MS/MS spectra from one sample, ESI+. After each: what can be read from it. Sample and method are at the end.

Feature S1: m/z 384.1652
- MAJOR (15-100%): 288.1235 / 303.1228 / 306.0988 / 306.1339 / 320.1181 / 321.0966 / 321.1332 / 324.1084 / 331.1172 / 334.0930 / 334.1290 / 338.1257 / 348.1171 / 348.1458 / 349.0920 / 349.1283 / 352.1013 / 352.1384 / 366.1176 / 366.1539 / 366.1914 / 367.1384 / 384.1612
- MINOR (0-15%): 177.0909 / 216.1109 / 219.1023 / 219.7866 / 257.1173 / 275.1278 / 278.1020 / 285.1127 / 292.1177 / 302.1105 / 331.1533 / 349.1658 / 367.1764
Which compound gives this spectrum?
Precursor loses NH3 to 367.1384, H2O to 366.1539, CH4O to 352.1384, H2O + NH3 to 349.1283. It comes off at 665 s.

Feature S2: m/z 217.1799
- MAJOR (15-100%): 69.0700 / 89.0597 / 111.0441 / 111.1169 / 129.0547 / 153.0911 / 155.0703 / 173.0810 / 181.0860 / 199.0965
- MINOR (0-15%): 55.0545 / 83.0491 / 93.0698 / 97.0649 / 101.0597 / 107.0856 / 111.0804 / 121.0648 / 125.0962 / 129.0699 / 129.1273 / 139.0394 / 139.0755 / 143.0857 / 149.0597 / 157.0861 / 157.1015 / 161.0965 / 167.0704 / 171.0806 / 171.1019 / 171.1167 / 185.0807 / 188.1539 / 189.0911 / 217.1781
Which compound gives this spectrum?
Likely formula C12H24O3 ([M+H]+, ion C12H25O3+). Much of the strong signal is not assigned to this ion. It comes off at 665 s.

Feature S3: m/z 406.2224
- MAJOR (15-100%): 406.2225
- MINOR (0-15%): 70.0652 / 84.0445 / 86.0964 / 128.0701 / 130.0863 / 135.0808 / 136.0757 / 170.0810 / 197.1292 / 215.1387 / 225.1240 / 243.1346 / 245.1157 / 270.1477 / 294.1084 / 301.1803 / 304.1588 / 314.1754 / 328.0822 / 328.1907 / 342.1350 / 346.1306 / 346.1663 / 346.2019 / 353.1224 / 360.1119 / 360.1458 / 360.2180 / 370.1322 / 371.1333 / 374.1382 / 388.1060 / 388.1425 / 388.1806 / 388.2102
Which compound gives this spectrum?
Likely formula C22H31NO6 ([M+H]+, ion C22H32NO6+). It comes off at 665 s.

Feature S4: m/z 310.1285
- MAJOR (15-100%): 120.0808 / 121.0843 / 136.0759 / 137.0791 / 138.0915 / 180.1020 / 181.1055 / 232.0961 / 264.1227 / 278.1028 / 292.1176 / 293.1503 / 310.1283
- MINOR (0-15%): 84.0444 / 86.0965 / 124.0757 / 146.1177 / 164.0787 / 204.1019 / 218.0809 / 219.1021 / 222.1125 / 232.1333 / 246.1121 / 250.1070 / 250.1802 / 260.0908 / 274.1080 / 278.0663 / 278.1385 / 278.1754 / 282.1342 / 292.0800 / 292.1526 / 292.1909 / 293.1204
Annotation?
Likely formula C15H19NO6 ([M+H]+, ion C15H20NO6+). It comes off at 666 s.
Annotated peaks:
310.1283 C15H20NO6+ precursor
292.1176 C15H18NO5+
282.1342 C14H20NO5+
278.1028 C14H16NO5+
274.1080 C15H16NO4+
264.1227 C14H18NO4+
250.1070 C13H16NO4+
246.1121 C14H16NO3+
232.1333 C14H18NO2+
232.0961 C13H14NO3+
222.1125 C12H16NO3+
219.1021 C13H15O3+
218.0809 C12H12NO3+
204.1019 C12H14NO2+
180.1020 C10H14NO2+
146.1177 C7H16NO2+
138.0915 C8H12NO+
136.0759 C8H10NO+
124.0757 C7H10NO+
120.0808 C8H10N+
86.0965 C5H12N+
84.0444 C4H6NO+

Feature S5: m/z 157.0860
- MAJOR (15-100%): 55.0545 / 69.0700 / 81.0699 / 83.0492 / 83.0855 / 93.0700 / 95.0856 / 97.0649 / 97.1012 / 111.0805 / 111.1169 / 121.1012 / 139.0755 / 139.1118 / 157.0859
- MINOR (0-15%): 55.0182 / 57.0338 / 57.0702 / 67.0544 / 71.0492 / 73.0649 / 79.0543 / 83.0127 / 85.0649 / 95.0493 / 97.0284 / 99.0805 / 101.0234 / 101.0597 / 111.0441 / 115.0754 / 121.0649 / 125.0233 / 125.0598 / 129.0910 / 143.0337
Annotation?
Likely formula C8H12O3 ([M+H]+, ion C8H13O3+). It comes off at 667 s.
Annotated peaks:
157.0859 C8H13O3+ precursor
139.0755 C8H11O2+
129.0910 C7H13O2+
125.0598 C7H9O2+
121.0649 C8H9O+
115.0754 C6H11O2+
111.0805 C7H11O+
111.0441 C6H7O2+
101.0597 C5H9O2+
101.0234 C4H5O3+
99.0805 C6H11O+
97.0649 C6H9O+
97.0284 C5H5O2+
95.0856 C7H11+
95.0493 C6H7O+
93.0700 C7H9+
85.0649 C5H9O+
83.0855 C6H11+
83.0492 C5H7O+
83.0127 C4H3O2+
81.0699 C6H9+
79.0543 C6H7+
71.0492 C4H7O+
69.0700 C5H9+
67.0544 C5H7+
57.0702 C4H9+
57.0338 C3H5O+
55.0545 C4H7+
55.0182 C3H3O+

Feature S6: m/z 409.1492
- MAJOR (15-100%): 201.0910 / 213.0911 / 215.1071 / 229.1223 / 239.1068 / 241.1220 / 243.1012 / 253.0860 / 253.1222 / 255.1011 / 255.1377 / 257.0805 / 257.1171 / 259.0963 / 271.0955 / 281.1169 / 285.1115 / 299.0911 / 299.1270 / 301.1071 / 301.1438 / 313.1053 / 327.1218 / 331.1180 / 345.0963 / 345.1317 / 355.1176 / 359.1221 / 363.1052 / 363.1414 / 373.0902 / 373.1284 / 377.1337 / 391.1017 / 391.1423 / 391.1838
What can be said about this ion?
Precursor loses 2 H2O to 373.1284, 3 H2O to 355.1176. It comes off at 669 s.

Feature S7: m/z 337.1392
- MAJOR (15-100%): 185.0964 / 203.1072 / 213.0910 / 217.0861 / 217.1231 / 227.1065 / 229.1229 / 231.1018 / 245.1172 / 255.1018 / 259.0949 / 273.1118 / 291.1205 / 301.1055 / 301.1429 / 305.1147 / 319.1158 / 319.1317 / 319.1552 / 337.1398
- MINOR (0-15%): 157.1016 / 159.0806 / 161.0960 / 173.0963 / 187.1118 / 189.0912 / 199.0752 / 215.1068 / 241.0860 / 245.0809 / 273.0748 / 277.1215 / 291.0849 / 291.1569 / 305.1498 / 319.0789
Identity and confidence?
Best ion formula, uncertain: C16H21N2O6+. This spectrum alone may not be enough to confirm it. It comes off at 669 s.
Annotated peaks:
337.1398 C16H21N2O6+ precursor
245.1172 C15H17O3+
245.0809 C14H13O4+
241.0860 C15H13O3+
231.1018 C14H15O3+
229.1229 C15H17O2+
227.1065 C15H15O2+
217.1231 C14H17O2+
217.0861 C13H13O3+
215.1068 C14H15O2+
213.0910 C14H13O2+
203.1072 C13H15O2+
199.0752 C13H11O2+
189.0912 C12H13O2+
187.1118 C13H15O+
185.0964 C13H13O+
173.0963 C12H13O+
161.0960 C11H13O+
159.0806 C11H11O+
157.1016 C12H13+

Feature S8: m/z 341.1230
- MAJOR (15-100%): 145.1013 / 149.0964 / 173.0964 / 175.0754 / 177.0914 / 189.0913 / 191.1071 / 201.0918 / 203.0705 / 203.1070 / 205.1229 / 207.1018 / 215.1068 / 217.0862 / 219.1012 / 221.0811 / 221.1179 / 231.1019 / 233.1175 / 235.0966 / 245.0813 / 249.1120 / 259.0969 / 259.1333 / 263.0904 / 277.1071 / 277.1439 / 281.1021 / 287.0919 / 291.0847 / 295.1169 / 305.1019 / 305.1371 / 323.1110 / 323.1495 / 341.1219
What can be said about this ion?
Likely formula C16H20O8 ([M+H]+, ion C16H21O8+). It comes off at 671 s.
Annotated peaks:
341.1219 C16H21O8+ precursor
305.1019 C16H17O6+
295.1169 C15H19O6+
287.0919 C16H15O5+
281.1021 C14H17O6+
277.1071 C15H17O5+
259.0969 C15H15O4+
249.1120 C14H17O4+
245.0813 C14H13O4+
235.0966 C13H15O4+
233.1175 C14H17O3+
231.1019 C14H15O3+
221.1179 C13H17O3+
221.0811 C12H13O4+
219.1012 C13H15O3+
217.0862 C13H13O3+
215.1068 C14H15O2+
207.1018 C12H15O3+
205.1229 C13H17O2+
203.1070 C13H15O2+
203.0705 C12H11O3+
201.0918 C13H13O2+
191.1071 C12H15O2+
189.0913 C12H13O2+
177.0914 C11H13O2+
175.0754 C11H11O2+
173.0964 C12H13O+
149.0964 C10H13O+
145.1013 C11H13+

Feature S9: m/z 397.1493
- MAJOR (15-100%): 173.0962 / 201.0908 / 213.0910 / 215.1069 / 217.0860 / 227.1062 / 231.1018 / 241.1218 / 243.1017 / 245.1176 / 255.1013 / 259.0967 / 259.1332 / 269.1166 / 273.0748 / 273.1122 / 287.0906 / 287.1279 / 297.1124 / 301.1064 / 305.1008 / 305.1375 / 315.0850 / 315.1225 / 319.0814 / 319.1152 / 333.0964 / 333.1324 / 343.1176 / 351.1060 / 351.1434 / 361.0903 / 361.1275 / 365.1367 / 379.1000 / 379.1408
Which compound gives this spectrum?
Likely formula C19H24O9 ([M+H]+, ion C19H25O9+). It comes off at 672 s.
Annotated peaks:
361.1275 C19H21O7+
351.1434 C18H23O7+
343.1176 C19H19O6+
333.0964 C17H17O7+
319.0814 C16H15O7+
315.1225 C18H19O5+
301.1064 C17H17O5+
297.1124 C18H17O4+
287.1279 C17H19O4+
287.0906 C16H15O5+
273.1122 C16H17O4+
269.1166 C17H17O3+
259.1332 C16H19O3+
259.0967 C15H15O4+
255.1013 C16H15O3+
245.1176 C15H17O3+
243.1017 C15H15O3+
241.1218 C16H17O2+
231.1018 C14H15O3+
227.1062 C15H15O2+
217.0860 C13H13O3+
215.1069 C14H15O2+
213.0910 C14H13O2+
201.0908 C13H13O2+
173.0962 C12H13O+

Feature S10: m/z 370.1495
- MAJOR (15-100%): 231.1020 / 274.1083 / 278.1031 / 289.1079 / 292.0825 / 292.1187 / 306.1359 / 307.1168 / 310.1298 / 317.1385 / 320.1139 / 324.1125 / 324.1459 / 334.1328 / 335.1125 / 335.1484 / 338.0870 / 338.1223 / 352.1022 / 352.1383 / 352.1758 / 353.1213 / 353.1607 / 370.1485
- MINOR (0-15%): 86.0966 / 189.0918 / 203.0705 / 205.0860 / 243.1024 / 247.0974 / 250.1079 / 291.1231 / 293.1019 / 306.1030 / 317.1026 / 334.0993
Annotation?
Best ion formula, uncertain: C17H24NO8+. It comes off at 673 s.
Annotated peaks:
370.1485 C17H24NO8+ precursor
352.1383 C17H22NO7+
335.1125 C17H19O7+
320.1139 C16H18NO6+
317.1026 C17H17O6+
307.1168 C16H19O6+
293.1019 C15H17O6+
292.1187 C15H18NO5+
292.0825 C14H14NO6+
291.1231 C16H19O5+
289.1079 C16H17O5+
278.1031 C14H16NO5+
274.1083 C15H16NO4+
250.1079 C13H16NO4+
247.0974 C14H15O4+
243.1024 C15H15O3+
231.1020 C14H15O3+
205.0860 C12H13O3+
203.0705 C12H11O3+
189.0918 C12H13O2+
86.0966 C5H12N+

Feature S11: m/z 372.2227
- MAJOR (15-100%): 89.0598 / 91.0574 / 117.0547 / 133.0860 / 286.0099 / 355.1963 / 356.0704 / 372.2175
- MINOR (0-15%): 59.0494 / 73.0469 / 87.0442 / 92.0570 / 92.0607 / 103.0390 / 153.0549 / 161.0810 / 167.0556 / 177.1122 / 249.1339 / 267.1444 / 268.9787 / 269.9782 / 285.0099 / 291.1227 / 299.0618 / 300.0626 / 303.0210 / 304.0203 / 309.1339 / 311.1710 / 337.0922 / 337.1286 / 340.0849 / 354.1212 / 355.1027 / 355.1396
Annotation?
Tentatively COC(=O)COCCOCCOCCOCCOCCOCCO or a related isomer (C15H30O9, [M+NH4]+). It comes off at 674 s.
Annotated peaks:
355.1963 C15H31O9+
177.1122 C8H17O4+
161.0810 C7H13O4+
133.0860 C6H13O3+
117.0547 C5H9O3+
89.0598 C4H9O2+
59.0494 C3H7O+
Chance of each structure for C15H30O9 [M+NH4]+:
COC(=O)COCCOCCOCCOCCOCCOCCO: 0.10
O=C(O)CCOCCOCCOCCOCCOCCOCCO: 0.06
other: 0.84

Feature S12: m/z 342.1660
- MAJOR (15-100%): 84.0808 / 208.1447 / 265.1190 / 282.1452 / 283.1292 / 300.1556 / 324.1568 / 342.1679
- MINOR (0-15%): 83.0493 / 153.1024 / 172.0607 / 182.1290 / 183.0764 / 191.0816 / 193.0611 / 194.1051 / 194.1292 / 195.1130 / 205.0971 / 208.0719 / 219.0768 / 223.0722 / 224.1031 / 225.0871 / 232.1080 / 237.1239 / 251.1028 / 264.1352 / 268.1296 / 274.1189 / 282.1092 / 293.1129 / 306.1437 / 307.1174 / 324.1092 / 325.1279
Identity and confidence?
Likely formula C15H23N3O6 ([M+H]+, ion C15H24N3O6+). Class: Carboxylic acids and derivatives. It comes off at 675 s.
Annotated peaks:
342.1679 C15H24N3O6+ precursor
300.1556 C13H22N3O5+
293.1129 C14H17N2O5+
283.1292 C13H19N2O5+
282.1452 C13H20N3O4+
282.1092 C12H16N3O5+
274.1189 C14H16N3O3+
268.1296 C12H18N3O4+
265.1190 C13H17N2O4+
264.1352 C13H18N3O3+
251.1028 C12H15N2O4+
237.1239 C12H17N2O3+
232.1080 C12H14N3O2+
225.0871 C10H13N2O4+
224.1031 C10H14N3O3+
223.0722 C10H11N2O4+
208.1447 C11H18N3O+
208.0719 C9H10N3O3+
205.0971 C11H13N2O2+
195.1130 C10H15N2O2+
194.1292 C10H16N3O+
194.1051 C10H14N2O2+•
193.0611 C9H9N2O3+
191.0816 C10H11N2O2+
183.0764 C8H11N2O3+
182.1290 C9H16N3O+
172.0607 C7H10NO4+
153.1024 C8H13N2O+
84.0808 C5H10N+
83.0493 C5H7O+

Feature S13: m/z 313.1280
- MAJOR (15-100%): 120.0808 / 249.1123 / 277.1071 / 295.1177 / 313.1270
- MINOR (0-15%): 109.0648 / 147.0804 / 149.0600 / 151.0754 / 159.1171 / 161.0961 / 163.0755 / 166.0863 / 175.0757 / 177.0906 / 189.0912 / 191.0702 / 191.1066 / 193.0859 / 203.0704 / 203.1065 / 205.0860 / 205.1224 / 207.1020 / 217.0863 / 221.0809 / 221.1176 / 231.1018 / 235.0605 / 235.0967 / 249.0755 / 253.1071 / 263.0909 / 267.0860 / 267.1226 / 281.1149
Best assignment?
Precursor loses H2O to 295.1177, 2 H2O to 277.1071, CH2O2 to 267.1226, CH2O2 + H2O to 249.1123. Small ions: 166.0863 C9H12NO2+, 159.1171 C12H15+, 151.0754 C9H11O2+, 120.0808 C8H10N+, 109.0648 C7H9O+. It comes off at 677 s.

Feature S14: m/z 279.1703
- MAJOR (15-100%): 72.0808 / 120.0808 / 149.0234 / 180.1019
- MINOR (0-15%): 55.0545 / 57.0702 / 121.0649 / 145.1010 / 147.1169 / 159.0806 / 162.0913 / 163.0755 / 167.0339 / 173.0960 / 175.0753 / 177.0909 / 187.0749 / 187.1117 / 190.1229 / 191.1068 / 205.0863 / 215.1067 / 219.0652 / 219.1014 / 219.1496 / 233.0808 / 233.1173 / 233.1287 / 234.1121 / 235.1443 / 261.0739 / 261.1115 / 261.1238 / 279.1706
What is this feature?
Tentatively COC(=O)C(Cc1ccccc1)NC(=O)C(N)C(C)C or a related isomer (C15H22N2O3, [M+H]+). Class: Carboxylic acids and derivatives. It comes off at 677 s.
Annotated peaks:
279.1706 C15H23N2O3+ precursor
180.1019 C10H14NO2+
149.0234 C8H5O3+
120.0808 C8H10N+
72.0808 C4H10N+
Chance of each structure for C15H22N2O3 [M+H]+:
COC(=O)C(Cc1ccccc1)NC(=O)C(N)C(C)C: 0.55
methyl 2-(2-aminopentanoylamino)-3-phenylpropanoate, CCCC(N)C(=O)NC(Cc1ccccc1)C(=O)OC: 0.08
other: 0.37

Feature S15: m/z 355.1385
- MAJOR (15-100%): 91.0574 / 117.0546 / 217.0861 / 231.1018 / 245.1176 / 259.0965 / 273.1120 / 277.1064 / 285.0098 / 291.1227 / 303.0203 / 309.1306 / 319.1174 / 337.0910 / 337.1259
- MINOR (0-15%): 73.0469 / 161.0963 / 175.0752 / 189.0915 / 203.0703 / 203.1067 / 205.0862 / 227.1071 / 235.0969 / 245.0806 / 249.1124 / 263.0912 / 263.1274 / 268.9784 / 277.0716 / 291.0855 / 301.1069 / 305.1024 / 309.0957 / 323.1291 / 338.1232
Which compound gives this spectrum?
Likely formula C17H22O8 ([M+H]+, ion C17H23O8+). It comes off at 678 s.
Annotated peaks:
319.1174 C17H19O6+
305.1024 C16H17O6+
301.1069 C17H17O5+
291.1227 C16H19O5+
291.0855 C15H15O6+
277.1064 C15H17O5+
277.0716 C14H13O6+
273.1120 C16H17O4+
263.1274 C15H19O4+
263.0912 C14H15O5+
259.0965 C15H15O4+
249.1124 C14H17O4+
245.1176 C15H17O3+
245.0806 C14H13O4+
235.0969 C13H15O4+
231.1018 C14H15O3+
227.1071 C15H15O2+
217.0861 C13H13O3+
205.0862 C12H13O3+
203.1067 C13H15O2+
203.0703 C12H11O3+
189.0915 C12H13O2+
175.0752 C11H11O2+
161.0963 C11H13O+
117.0546 C5H9O3+

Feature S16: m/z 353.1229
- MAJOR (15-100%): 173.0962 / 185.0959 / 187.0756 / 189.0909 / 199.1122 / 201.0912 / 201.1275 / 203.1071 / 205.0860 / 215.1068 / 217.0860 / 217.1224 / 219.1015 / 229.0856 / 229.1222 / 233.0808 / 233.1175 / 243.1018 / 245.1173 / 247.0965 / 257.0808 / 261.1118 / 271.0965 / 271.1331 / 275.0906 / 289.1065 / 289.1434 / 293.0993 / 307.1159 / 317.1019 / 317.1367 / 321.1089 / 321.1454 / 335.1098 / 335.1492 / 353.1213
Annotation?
Likely formula C17H20O8 ([M+H]+, ion C17H21O8+). It comes off at 678 s.
Annotated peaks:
353.1213 C17H21O8+ precursor
317.1019 C17H17O6+
289.1065 C16H17O5+
275.0906 C15H15O5+
271.0965 C16H15O4+
261.1118 C15H17O4+
257.0808 C15H13O4+
247.0965 C14H15O4+
245.1173 C15H17O3+
243.1018 C15H15O3+
233.1175 C14H17O3+
233.0808 C13H13O4+
229.1222 C15H17O2+
229.0856 C14H13O3+
219.1015 C13H15O3+
217.1224 C14H17O2+
217.0860 C13H13O3+
215.1068 C14H15O2+
205.0860 C12H13O3+
203.1071 C13H15O2+
201.1275 C14H17O+
201.0912 C13H13O2+
199.1122 C14H15O+
189.0909 C12H13O2+
187.0756 C12H11O2+
185.0959 C13H13O+
173.0962 C12H13O+

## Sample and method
Source given for the study: environmental samples
Sample metadata: extract: PPL solid-phase extraction; material: algae extract 5% in marine DOM; method: laboratory 24
Data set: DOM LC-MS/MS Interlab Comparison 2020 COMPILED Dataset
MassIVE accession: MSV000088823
